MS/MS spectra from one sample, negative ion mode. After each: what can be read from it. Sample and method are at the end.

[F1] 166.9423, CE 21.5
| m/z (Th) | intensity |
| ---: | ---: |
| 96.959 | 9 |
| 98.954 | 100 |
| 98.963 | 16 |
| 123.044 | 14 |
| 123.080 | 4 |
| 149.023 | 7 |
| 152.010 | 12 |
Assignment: Likely inorganic or metal-containing ion. The spectrum may be mixed. RT = 1.0 min

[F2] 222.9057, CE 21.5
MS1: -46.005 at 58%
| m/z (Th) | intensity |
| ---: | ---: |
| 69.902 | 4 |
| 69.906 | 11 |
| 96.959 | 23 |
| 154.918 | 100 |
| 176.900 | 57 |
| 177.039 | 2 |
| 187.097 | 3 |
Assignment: Likely inorganic or metal-containing ion. RT = 0.9 min

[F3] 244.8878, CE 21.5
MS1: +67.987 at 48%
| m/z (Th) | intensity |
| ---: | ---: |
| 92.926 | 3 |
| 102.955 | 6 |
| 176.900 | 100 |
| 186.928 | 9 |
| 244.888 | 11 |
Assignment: Likely inorganic or metal-containing ion. RT = 0.9 min

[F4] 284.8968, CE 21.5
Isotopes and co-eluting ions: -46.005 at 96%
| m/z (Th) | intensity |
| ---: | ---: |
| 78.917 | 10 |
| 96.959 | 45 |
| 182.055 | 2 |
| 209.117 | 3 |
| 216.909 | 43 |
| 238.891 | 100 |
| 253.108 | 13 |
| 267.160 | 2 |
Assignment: Likely inorganic or metal-containing ion. RT = 1.0 min

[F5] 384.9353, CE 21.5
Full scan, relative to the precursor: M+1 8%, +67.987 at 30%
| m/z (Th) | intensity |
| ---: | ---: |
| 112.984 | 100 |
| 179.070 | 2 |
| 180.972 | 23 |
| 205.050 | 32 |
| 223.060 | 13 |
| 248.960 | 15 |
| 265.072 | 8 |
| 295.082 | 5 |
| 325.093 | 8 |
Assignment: Probably not a sample metabolite as such: salt cluster ion, C6O6F9Na2-. RT = 1.0 min

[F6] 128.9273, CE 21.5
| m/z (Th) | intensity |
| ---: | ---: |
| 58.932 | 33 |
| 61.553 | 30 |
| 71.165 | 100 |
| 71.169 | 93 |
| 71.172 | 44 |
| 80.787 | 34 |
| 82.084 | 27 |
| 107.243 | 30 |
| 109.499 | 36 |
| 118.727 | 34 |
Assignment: Likely inorganic or metal-containing ion. This scan alone may not settle the call. The spectrum may be mixed. RT = 0.3 min

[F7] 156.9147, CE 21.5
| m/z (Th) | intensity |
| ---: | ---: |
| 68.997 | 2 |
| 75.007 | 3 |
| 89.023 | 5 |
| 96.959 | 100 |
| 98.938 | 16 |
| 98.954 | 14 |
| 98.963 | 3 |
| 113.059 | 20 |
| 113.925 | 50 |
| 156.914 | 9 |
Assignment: Likely inorganic or metal-containing ion. The spectrum may be mixed. RT = 0.9 min

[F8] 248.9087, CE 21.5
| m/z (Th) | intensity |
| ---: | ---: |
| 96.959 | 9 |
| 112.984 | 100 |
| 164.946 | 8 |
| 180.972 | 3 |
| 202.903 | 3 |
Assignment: Likely inorganic or metal-containing ion. The spectrum may be mixed. RT = 1.0 min

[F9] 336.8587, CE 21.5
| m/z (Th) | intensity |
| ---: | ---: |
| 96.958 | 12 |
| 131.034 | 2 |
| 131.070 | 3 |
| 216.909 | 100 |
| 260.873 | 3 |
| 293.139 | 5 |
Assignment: Likely inorganic or metal-containing ion. RT = 1.0 min

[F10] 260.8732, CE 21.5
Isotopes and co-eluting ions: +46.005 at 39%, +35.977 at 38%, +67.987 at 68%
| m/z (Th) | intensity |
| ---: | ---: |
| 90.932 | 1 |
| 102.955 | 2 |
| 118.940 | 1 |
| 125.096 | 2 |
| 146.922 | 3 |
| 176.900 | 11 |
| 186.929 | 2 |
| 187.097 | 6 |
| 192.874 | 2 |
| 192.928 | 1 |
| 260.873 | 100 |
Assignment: Likely inorganic or metal-containing ion. RT = 1.0 min

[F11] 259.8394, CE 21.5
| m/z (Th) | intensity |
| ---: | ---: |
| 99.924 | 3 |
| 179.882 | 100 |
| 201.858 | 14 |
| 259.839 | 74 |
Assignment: Likely inorganic or metal-containing ion. RT = 1.1 min

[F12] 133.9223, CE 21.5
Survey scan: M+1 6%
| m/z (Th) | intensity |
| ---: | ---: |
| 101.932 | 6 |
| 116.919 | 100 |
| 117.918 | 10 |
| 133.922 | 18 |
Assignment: Likely inorganic or metal-containing ion. RT = 1.1 min

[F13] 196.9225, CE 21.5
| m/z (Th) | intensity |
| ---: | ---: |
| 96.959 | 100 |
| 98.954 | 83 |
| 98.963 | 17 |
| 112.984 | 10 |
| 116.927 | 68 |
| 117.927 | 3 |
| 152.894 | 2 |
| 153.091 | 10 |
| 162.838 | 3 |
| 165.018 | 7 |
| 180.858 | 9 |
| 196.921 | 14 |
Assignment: Likely inorganic or metal-containing ion. The spectrum may be mixed. RT = 1.1 min

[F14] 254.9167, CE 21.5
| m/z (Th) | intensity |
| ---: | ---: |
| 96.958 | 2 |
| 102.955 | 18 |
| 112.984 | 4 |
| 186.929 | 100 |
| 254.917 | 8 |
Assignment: Likely inorganic or metal-containing ion. The spectrum may be mixed. RT = 0.9 min

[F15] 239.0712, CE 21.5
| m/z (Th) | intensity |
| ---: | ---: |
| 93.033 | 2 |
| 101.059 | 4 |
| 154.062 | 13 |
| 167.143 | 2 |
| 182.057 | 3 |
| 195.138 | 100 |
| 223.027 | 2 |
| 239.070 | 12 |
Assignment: Best ion formula, uncertain: C15H11O3-. Much of the strong signal is not assigned to this ion. The spectrum may be mixed. RT = 1.1 min

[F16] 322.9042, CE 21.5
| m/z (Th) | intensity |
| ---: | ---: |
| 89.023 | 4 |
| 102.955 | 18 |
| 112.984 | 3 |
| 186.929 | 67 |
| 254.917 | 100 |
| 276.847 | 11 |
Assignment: Likely inorganic or metal-containing ion. The spectrum may be mixed. RT = 1.0 min

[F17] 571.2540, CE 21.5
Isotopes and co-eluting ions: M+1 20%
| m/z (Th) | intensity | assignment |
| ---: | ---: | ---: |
| 77.970 | 2 |  |
| 167.100 | 2 |  |
| 191.055 | 100 | C7H11O6- |
| 237.844 | 2 |  |
| 265.148 | 34 |  |
| 266.152 | 4 |  |
| 267.145 | 9 | C11H23O7- |
| 277.184 | 58 |  |
| 379.191 | 65 | C24H27O4- |
| 485.710 | 3 |  |
| 571.255 | 33 | C31H39O10- (precursor) |
Assignment: Best ion formula, uncertain: C31H39O10-. RT = 1.2 min

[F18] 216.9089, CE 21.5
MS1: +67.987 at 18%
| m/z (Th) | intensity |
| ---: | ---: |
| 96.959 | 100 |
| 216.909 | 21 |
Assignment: Likely inorganic or metal-containing ion. This scan alone may not settle the call. RT = 0.9 min

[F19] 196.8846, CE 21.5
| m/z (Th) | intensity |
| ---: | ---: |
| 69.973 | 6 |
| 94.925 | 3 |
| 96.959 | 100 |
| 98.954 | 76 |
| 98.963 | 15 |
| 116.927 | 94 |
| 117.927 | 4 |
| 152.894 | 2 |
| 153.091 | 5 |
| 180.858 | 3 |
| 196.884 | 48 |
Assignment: Likely inorganic or metal-containing ion. The spectrum may be mixed. RT = 1.1 min

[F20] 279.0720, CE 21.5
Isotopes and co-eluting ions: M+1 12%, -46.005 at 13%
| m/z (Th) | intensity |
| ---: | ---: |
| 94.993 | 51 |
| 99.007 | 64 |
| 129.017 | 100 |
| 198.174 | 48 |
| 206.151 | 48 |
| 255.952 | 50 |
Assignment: The ion is C10H15O9-. This scan alone may not settle the call. Much of the strong signal is not assigned to this ion. RT = 0.4 min

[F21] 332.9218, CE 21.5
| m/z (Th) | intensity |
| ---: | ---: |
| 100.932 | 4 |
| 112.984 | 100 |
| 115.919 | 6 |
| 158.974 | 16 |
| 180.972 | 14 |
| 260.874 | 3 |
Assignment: Likely inorganic or metal-containing ion. The spectrum may be mixed. RT = 1.0 min

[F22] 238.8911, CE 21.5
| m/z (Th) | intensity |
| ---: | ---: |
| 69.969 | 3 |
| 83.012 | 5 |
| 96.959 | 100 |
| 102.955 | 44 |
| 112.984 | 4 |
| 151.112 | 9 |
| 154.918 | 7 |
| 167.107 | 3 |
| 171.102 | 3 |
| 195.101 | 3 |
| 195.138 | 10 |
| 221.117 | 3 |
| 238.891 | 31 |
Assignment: Likely inorganic or metal-containing ion. The spectrum may be mixed. RT = 1.0 min

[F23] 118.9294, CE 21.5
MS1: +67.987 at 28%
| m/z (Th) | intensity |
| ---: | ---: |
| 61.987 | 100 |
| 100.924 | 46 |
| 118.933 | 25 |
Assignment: Likely inorganic or metal-containing ion. This scan alone may not settle the call. RT = 0.9 min

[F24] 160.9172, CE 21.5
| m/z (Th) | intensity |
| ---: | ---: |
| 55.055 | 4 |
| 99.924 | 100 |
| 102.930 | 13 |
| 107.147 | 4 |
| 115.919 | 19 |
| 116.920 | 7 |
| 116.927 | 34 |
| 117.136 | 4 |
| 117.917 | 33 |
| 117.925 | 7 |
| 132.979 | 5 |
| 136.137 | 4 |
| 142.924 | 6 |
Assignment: Likely inorganic or metal-containing ion. The spectrum may be mixed. RT = 0.8 min

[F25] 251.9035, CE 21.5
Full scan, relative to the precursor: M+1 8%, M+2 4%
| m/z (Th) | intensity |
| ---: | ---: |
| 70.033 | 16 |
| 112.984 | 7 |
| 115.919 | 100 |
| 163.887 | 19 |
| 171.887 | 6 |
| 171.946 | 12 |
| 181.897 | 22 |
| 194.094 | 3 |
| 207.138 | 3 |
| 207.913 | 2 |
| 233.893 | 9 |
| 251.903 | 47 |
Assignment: Likely inorganic or metal-containing ion. RT = 1.1 min

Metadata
Organism or sample type: Solanum lycopersicum
MS platform: Thermo Q Exactive Plus Orbitrap
Treatment: control (no waterlogging)
Method: C30 reversed phase, negative mode
Material: roots
Extract: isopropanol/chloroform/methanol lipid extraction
Strain: Moneymaker
Sample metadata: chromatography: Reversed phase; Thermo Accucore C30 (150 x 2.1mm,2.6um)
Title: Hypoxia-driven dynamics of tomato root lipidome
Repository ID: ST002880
